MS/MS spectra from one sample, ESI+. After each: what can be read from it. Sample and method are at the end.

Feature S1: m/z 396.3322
57.070	31	C4H9+
71.086	42	C5H11+
83.086	7	C6H11+
85.101	45	C6H13+
89.060	100	C4H9O2+
99.117	5	C7H15+
107.071	4
133.086	67	C6H13O3+
141.164	5	C10H21+
177.112	11	C8H17O4+
195.123	5	C8H19O5+
239.149	38	C10H23O6+
379.308	58
380.310	6
Annotation?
Tentatively 2-[2-[2-[2-(2-decoxyethoxy)ethoxy]ethoxy]ethoxy]ethanol, CCCCCCCCCCOCCOCCOCCOCCOCCO or a related isomer (C20H42O6, [M+NH4]+). (p = 0.53). It comes off at 307 s.
Structure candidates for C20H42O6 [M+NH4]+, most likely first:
- 2-[2-[2-[2-(2-decoxyethoxy)ethoxy]ethoxy]ethoxy]ethanol, CCCCCCCCCCOCCOCCOCCOCCOCCO 0.53
- CCCCC(C)CCCCOCCOCCOCCOCCOCCO 0.06
- CCCCCCC(C)CCOCCOCCOCCOCCOCCO 0.05
- CC(C)CCCCCCCOCCOCCOCCOCCOCCO 0.04
- CCCCCC(C)CCCOCCOCCOCCOCCOCCO 0.04
- something else 0.28

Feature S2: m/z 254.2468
55.055	14	C4H7+
57.070	39	C4H9+
69.070	34	C5H9+
71.086	15	C5H11+
81.070	25	C6H9+
83.086	36	C6H11+
87.044	13
95.086	31	C7H11+
109.101	24	C8H13+
133.065	27
159.081	92
212.237	48	C14H30N+
214.253	90
254.248	100	C16H32NO+ precursor
Annotation?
Best ion formula, uncertain: C16H32NO+. Another ion of the same compound would help confirm this. (p = 0.60). It comes off at 302 s.

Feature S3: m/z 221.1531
57.070	100	C4H9+
58.066	4
90.977	21
91.054	5	C7H7+
111.968	11
117.070	5	C9H9+
119.049	9	C8H7O+
119.086	4	C9H11+
137.060	12	C8H9O2+
137.096	9	C9H13O+
147.081	5	C10H11O+
165.091	25	C10H13O2+
178.123	5
221.154	10	C14H21O2+ precursor
Best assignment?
Likely 2,6-Di-tert-butyl-1,4-benzoquinone, CC(C)(C)C1=CC(=O)C=C(C(C)(C)C)C1=O (C14H20O2, [M+H]+). (p = 0.78). It comes off at 309 s.
Structure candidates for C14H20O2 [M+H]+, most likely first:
- 2,6-Di-tert-butyl-1,4-benzoquinone, CC(C)(C)C1=CC(=O)C=C(C(C)(C)C)C1=O 0.78
- CC(C)(C)C1=CC(=O)C(C(C)(C)C)=CC1=O 0.08
- something else 0.14

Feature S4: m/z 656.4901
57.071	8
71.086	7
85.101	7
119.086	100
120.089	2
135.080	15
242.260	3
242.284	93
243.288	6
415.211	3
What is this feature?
Ranked ion formulas (unconfirmed): C40H66NO6+ 0.72. Under C40H66NO6+: assigned ions: 242.284 C16H36N+, 135.080 C9H11O+, 119.086 C9H11+, 85.101 C6H13+, 71.086 C5H11+, 57.071 C4H9+. It comes off at 293 s.

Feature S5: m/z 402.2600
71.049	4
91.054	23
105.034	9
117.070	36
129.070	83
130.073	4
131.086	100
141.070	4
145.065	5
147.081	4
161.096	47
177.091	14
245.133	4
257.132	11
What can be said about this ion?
By mass alone: 131.086 C10H11+, 129.070 C10H9+, 117.070 C9H9+, 91.054 C7H7+. Ranked ion formulas (unconfirmed): C19H36N3O6+ 0.36. It comes off at 306 s.

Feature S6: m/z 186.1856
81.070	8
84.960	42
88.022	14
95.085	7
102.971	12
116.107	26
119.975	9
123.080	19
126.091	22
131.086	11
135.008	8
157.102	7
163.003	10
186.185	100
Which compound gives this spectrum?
Ion C11H24NO+, likely [M+H]+ of C11H23NO; structure open. Much of the strong signal is not assigned to this ion. It comes off at 296 s.

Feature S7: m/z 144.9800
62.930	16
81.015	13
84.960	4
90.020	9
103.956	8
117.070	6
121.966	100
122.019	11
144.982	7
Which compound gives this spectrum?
Reads as inorganic or metal-containing ion. A better scan would help confirm this. (p = 0.78). It comes off at 298 s.

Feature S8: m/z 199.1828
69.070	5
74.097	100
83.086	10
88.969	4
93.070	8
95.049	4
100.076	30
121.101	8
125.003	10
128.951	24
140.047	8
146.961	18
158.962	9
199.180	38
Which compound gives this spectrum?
By mass alone: 74.097 C4H12N+. It comes off at 300 s.

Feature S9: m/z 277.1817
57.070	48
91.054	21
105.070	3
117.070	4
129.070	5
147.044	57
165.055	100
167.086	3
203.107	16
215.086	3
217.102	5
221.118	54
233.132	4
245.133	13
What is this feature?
Likely calcium adduct ion: CaC14H30ONa+. (p = 0.50). It comes off at 304 s.

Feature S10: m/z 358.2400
91.054	100	C7H7+
105.033	16	C7H5O+
117.070	34	C9H9+
119.086	27	C9H11+
129.070	91	C10H9+
130.073	5
131.086	45	C10H11+
133.065	26	C9H9O+
145.065	18	C10H9O+
147.081	8	C10H11O+
161.096	45	C11H13O+
219.118	14
245.132	8	C19H17+
340.357	6
Best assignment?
Ion C22H32NO3+, likely [M+NH4]+ of C22H28O3; structure open. (p = 0.86). It comes off at 297 s.

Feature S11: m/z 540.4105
57.034	100	C3H5O+
59.050	31	C3H7O+
81.070	5	C6H9+
99.081	20	C6H11O+
101.096	5	C6H13O+
115.076	13	C6H11O2+
117.091	9	C6H13O2+
157.123	46	C9H17O2+
175.133	5	C9H19O3+
215.164	2
242.284	3
Which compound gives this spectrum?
Ion C27H58NO9+, likely [M+NH4]+ of C27H54O9; structure open. (p = 0.89). It comes off at 302 s.
Structure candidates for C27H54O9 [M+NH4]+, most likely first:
- C=CCOCC(C)OCC(C)OCC(C)OCC(C)OCC(C)OCC(C)OCC(C)OCC(C)O (in silico) 0.19
- C=CCOC(C)COC(C)COC(C)COC(C)COC(C)COC(C)COC(C)COC(C)CO (in silico) 0.03
- something else 0.78

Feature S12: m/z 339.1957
71.050	7	C4H7O+
91.054	34	C7H7+
105.034	4
105.070	4	C8H9+
117.070	12	C9H9+
129.070	23	C10H9+
131.086	100	C10H11+
141.070	10	C11H9+
145.065	5	C10H9O+
179.086	7	C14H11+
205.102	4	C16H13+
219.117	5	C17H15+
231.117	6
257.133	7	C20H17+
Which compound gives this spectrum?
Ion C22H27O3+, likely [M+H]+ of C22H26O3; structure open. (p = 0.76). It comes off at 307 s.

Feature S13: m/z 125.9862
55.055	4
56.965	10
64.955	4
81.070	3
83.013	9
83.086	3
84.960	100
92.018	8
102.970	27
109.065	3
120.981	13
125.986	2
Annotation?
Likely calcium adduct ion: CaC3H4NO2+. (p = 0.65). It comes off at 294 s.

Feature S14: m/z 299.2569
57.071	22	C4H9+
69.070	24	C5H9+
71.086	19	C5H11+
81.070	29	C6H9+
83.086	26	C6H11+
89.060	23
95.086	33	C7H11+
97.101	21	C7H13+
109.101	23	C8H13+
111.117	18	C8H15+
119.086	100	C9H11+
121.101	21	C9H13+
267.138	34
282.279	24
Annotation?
Best ion formula, uncertain: C18H35O3+. (p = 0.79). It comes off at 300 s.

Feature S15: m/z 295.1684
91.054	100	C7H7+
105.034	14	C7H5O+
117.070	24	C9H9+
119.086	14	C9H11+
129.070	39	C10H9+
131.086	16	C10H11+
133.065	16	C9H9O+
141.070	6	C11H9+
145.065	7	C10H9O+
167.085	8	C13H11+
219.117	28	C17H15+
235.112	7	C17H15O+
245.132	8	C19H17+
263.142	7	C19H19O+
Annotation?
Best ion formula, uncertain: C20H23O2+. (p = 0.74). It comes off at 298 s.
Structure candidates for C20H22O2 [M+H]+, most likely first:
- uab-30, CC(=CC=CC(C)=CC(=O)O)C=C1CCCc2ccccc21 0.10
- something else 0.90

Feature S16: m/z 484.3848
57.070	30	C4H9+
71.086	43	C5H11+
83.085	12	C6H11+
85.101	45	C6H13+
89.060	100	C4H9O2+
99.117	4
133.086	65	C6H13O3+
141.164	8	C10H21+
177.112	19	C8H17O4+
273.242	4
313.273	8
327.202	11	C14H31O8+
447.346	4
467.358	16	C24H51O8+
What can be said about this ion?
Tentatively CCCCCCCCCCOCCOCCOCCOCCOCCOCCOCCO or a related isomer (C24H50O8, [M+NH4]+). Class: Organooxygen compounds. (p = 0.67). It comes off at 305 s.
Structure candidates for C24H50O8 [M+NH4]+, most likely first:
- CCCCCCCCCCOCCOCCOCCOCCOCCOCCOCCO 0.67
- something else 0.33

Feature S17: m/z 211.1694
55.055	25	C4H7+
57.070	29	C4H9+
73.065	44	C4H9O+
81.070	28	C6H9+
83.086	31	C6H11+
85.029	29	C4H5O2+
88.953	87
95.086	26	C7H11+
109.101	37	C8H13+
111.081	24	C7H11O+
127.076	28	C7H11O2+
139.112	70	C9H15O+
147.990	34
211.169	100	C13H23O2+ precursor
What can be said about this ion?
Ion C13H23O2+, likely [M+H]+ of C13H22O2; structure open. (p = 0.87). It comes off at 301 s.

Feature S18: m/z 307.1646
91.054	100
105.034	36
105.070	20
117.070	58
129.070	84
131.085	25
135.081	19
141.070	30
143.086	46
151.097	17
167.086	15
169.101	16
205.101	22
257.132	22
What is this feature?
By mass alone: 169.101 C13H13+, 143.086 C11H11+, 141.070 C11H9+, 135.081 C9H11O+, 131.085 C10H11+, 129.070 C10H9+, 117.070 C9H9+, 105.070 C8H9+, 91.054 C7H7+. Ranked ion formulas (unconfirmed): C16H23N2O4+ 0.29. It comes off at 303 s.

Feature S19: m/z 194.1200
58.066	14	C3H8N+
89.060	10
95.049	30	C6H7O+
107.049	2
109.959	2
111.968	4
123.080	4	C8H11O+
129.979	2
135.044	52	C8H7O2+
135.117	2
138.066	2
149.060	10	C9H9O2+
167.070	47
194.118	100	C11H16NO2+ precursor
What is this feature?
Ion C11H16NO2+, likely [M+H]+ of C11H15NO2; structure open. (p = 0.87). It comes off at 295 s.

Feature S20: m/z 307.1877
59.050	18	C3H7O+
91.054	55	C7H7+
105.034	18	C7H5O+
105.070	8	C8H9+
117.070	22	C9H9+
129.070	42	C10H9+
131.086	15	C10H11+
135.081	6	C9H11O+
141.070	14	C11H9+
143.086	20	C11H11+
145.065	7	C10H9O+
205.101	8
257.133	15
307.189	100	C16H28NaO4+ precursor
What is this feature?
Best ion formula, uncertain: C16H28NaO4+. Another ion of the same compound would help confirm this. (p = 0.70). It comes off at 301 s.

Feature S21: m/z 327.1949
91.054	20	C7H7+
98.984	9
105.034	4	C7H5O+
129.070	3
131.086	100	C10H11+
132.089	5
133.065	10	C9H9O+
165.091	4
What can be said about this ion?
Best ion formula, uncertain: C21H27O3+. (p = 0.79). It comes off at 299 s.

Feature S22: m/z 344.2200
89.060	33
95.016	6
95.086	7	C7H11+
109.102	5	C8H13+
117.070	7	C9H9+
119.086	59	C9H11+
121.101	5	C9H13+
129.070	7	C10H9+
131.085	9	C10H11+
133.086	21
267.138	30	C18H19O2+
299.164	100	C19H23O3+
300.167	7
327.202	7
What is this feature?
Best ion formula, uncertain: C21H30NO3+. (p = 0.69). It comes off at 298 s.

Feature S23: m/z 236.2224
55.055	27	C4H7+
57.070	52	C4H9+
83.086	9	C6H11+
89.060	100
91.054	43
95.049	9
101.096	42	C6H13O+
107.070	30	C4H11O3+
109.101	8	C8H13+
145.122	29
163.133	22	C8H19O3+
167.071	11
172.978	19
219.196	31	C12H27O3+
Best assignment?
Likely 1-[2-(2-butoxyethoxy)ethoxy]butane, CCCCOCCOCCOCCCC (C12H26O3, [M+NH4]+). (p = 0.74). It comes off at 299 s.
Structure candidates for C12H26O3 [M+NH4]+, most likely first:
- 1-[2-(2-butoxyethoxy)ethoxy]butane, CCCCOCCOCCOCCCC 0.74
- something else 0.26

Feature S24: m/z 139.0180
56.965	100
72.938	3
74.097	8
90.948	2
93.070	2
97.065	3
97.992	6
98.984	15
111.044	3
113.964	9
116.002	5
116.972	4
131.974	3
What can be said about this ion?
Reads as inorganic or metal-containing ion. (p = 0.80). It comes off at 303 s.

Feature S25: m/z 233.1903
57.070	6	C4H9+
71.086	3	C5H11+
73.029	1
85.101	2	C6H13+
89.060	2
91.054	15	C7H7+
105.070	2	C8H9+
117.070	17	C9H9+
129.070	10
129.998	2
155.085	3
205.101	2
217.159	9	C15H21O+
233.190	100	C16H25O+ precursor
Identity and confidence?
Tentatively p-Octylacetophenone, CCCCCCCCc1ccc(C(C)=O)cc1 (C16H24O, [M+H]+). (p = 0.53). It comes off at 300 s.
Structure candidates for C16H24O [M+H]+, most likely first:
- p-Octylacetophenone, CCCCCCCCc1ccc(C(C)=O)cc1 0.53
- something else 0.47

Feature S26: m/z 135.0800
71.029	12
79.055	4	C6H7+
80.034	4
91.054	8	C7H7+
105.070	10	C8H9+
107.086	100	C8H11+
108.089	5
109.065	8	C7H9O+
119.061	2
135.080	17	C9H11O+ precursor
Which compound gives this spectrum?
Ion C9H11O+, likely [M+H]+ of C9H10O; structure open. (p = 0.87). It comes off at 289 s.
Structure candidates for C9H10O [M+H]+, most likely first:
- 3,4-Dimethylbenzaldehyde, Cc1ccc(C=O)cc1C 0.15
- 2,4-Dimethylbenzaldehyde, Cc1ccc(C=O)c(C)c1 0.07
- 3,5-Dimethylbenzaldehyde, Cc1cc(C)cc(C=O)c1 0.04
- something else 0.74

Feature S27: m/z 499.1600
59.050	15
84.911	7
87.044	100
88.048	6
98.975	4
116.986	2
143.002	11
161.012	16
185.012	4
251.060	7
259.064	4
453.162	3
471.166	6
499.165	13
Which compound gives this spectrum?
By mass alone: 87.044 C4H7O2+, 59.050 C3H7O+. It comes off at 292 s.

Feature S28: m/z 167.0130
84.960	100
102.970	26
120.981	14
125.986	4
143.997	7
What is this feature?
Reads as inorganic or metal-containing ion. (p = 0.80). It comes off at 296 s.

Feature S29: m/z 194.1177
58.066	18	C3H8N+
89.060	10
91.054	4	C7H7+ benzyl/tropylium
95.049	9	C6H7O+
105.034	14	C7H5O+
109.102	3	C8H13+
111.968	8
129.979	5
133.065	23	C9H9O+
135.044	49	C8H7O2+ methylenedioxybenzyl or methoxybenzoyl
149.060	5	C9H9O2+
163.076	6	C10H11O2+
167.071	9
194.118	100	C11H16NO2+ precursor
Best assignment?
Likely 3,4-Methylenedioxy-N-methylamphetamine (MDMA), CNC(C)Cc1ccc2c(c1)OCO2 (C11H15NO2, [M+H]+). (p = 0.78). It comes off at 307 s.
Structure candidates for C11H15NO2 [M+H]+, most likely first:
- 3,4-Methylenedioxy-N-methylamphetamine (MDMA), CNC(C)Cc1ccc2c(c1)OCO2 0.78
- 1-(3H-1,2-benzodioxol-6-yl)-N-methylpropan-2-amine, CNC(C)Cc1ccc2c(c1)OOC2 0.05
- something else 0.17

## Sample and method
Instrument: Q Exactive
Run type: blank
Method: C18 positive ESI, Q Exactive
Dataset: Amerindians UrbanizationGradient
